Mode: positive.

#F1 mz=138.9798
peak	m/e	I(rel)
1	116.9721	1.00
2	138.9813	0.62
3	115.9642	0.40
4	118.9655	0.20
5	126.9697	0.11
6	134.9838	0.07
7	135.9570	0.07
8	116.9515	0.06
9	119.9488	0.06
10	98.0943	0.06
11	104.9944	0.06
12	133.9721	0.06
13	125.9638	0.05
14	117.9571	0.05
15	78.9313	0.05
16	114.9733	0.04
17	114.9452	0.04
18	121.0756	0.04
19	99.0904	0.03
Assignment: Likely inorganic or metal-containing ion. RT = 14.7 min

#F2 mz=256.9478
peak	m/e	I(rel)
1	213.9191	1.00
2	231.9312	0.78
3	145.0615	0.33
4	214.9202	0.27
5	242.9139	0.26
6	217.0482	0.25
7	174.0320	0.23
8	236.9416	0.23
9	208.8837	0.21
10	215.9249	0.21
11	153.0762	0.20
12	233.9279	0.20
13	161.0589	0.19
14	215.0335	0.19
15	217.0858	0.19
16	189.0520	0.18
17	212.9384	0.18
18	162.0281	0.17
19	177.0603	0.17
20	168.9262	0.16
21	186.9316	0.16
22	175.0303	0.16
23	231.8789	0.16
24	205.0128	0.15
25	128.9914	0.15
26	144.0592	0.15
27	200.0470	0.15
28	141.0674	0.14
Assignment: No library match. Formula: undetermined. Losses from the precursor: HF to 236.9416. RT = 15.0 min

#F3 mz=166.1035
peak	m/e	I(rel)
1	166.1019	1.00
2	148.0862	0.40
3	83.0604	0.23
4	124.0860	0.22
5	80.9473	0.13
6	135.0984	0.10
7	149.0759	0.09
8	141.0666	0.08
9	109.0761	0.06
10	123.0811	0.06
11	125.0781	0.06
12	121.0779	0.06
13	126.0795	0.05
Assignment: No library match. Formula: undetermined. Losses from the precursor: NH3 to 149.0759. RT = 14.5 min

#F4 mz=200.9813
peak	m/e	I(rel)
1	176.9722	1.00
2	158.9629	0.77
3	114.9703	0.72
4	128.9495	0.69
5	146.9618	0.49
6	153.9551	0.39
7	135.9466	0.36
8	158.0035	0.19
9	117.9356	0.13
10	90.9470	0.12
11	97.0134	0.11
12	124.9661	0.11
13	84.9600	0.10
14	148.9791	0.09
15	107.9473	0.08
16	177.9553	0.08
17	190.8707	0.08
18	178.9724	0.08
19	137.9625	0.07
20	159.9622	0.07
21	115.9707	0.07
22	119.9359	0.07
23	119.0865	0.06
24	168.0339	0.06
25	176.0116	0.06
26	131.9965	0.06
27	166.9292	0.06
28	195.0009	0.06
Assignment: Likely inorganic or metal-containing ion. RT = 15.0 min

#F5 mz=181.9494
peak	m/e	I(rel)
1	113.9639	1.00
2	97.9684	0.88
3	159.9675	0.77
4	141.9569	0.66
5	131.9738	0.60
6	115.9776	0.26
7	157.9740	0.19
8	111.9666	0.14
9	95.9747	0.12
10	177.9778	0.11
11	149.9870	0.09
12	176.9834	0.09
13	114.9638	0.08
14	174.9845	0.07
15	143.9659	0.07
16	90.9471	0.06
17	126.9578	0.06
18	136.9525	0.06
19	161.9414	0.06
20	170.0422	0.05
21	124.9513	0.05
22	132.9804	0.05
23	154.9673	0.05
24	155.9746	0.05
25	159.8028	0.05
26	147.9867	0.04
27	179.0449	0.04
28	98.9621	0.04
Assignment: Likely inorganic or metal-containing ion. RT = 15.0 min

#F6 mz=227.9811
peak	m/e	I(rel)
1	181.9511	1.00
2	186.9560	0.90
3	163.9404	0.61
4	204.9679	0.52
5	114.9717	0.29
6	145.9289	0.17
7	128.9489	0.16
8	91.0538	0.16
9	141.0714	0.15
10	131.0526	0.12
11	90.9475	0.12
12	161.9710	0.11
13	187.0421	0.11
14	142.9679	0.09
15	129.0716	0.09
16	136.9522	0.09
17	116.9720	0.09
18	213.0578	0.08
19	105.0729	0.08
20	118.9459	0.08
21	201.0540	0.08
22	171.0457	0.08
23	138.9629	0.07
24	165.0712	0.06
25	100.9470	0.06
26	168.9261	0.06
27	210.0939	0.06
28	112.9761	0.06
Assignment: Likely inorganic or metal-containing ion. A better scan would help confirm this. RT = 15.0 min

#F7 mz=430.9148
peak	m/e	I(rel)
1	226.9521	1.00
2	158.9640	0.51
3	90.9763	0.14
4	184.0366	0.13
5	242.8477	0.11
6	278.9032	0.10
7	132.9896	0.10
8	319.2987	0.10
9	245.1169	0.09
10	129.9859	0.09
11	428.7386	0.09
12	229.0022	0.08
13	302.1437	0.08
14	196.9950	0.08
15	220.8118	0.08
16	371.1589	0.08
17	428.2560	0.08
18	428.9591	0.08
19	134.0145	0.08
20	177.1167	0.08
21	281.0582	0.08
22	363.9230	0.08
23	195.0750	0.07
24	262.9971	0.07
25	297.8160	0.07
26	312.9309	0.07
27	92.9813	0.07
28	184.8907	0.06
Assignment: Likely inorganic or metal-containing ion. A better scan would help confirm this. RT = 13.8 min

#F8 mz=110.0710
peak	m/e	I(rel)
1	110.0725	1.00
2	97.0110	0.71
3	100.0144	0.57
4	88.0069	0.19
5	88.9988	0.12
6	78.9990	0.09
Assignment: Tentative composition C5H8N3+. Some main peaks are unassigned, so the spectrum may be mixed. RT = 13.5 min

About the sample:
Species: Citrus sinensis
MS platform: maXis 4G
Study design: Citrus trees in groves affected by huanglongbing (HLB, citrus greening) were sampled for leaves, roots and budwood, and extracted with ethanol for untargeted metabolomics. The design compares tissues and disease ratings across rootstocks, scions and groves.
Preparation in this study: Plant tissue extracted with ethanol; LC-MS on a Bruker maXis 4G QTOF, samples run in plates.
Sample metadata: genotype: rootstock: Sour Orange; strain: Parson Brown; health: Sick; hlb disease rating: 3; material: Roots
Data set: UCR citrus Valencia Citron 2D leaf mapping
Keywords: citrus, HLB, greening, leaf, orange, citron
